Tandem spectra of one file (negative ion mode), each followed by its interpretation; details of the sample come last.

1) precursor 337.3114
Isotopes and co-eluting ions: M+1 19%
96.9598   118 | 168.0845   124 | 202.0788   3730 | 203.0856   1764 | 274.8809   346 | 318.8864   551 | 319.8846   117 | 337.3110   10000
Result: Composition C22H41O2-; not identified further. RT = 3.2 min Energy setting: 30.

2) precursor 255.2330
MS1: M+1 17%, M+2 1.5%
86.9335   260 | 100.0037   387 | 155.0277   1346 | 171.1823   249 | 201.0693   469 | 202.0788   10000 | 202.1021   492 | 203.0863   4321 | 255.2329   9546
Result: C16H31O2-; most likely C16H32O2 as [M-H]-. No structure assigned. Some main peaks are unassigned, so the spectrum may be mixed. RT = 3.3 min Energy setting: 30.

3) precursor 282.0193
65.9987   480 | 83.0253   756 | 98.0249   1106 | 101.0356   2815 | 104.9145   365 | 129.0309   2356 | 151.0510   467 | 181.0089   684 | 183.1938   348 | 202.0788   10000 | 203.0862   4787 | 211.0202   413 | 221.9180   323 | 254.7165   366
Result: Low-mass fragments fit 101.0356 C3H5N2O2-, 98.0249 C4H4NO2-, 83.0253 C3H3N2O-. The spectrum may be mixed. RT = 3.2 min Energy setting: 30.

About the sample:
Mass spectrometer: Thermo Orbitrap Exploris 120
Run type: pooled QC
This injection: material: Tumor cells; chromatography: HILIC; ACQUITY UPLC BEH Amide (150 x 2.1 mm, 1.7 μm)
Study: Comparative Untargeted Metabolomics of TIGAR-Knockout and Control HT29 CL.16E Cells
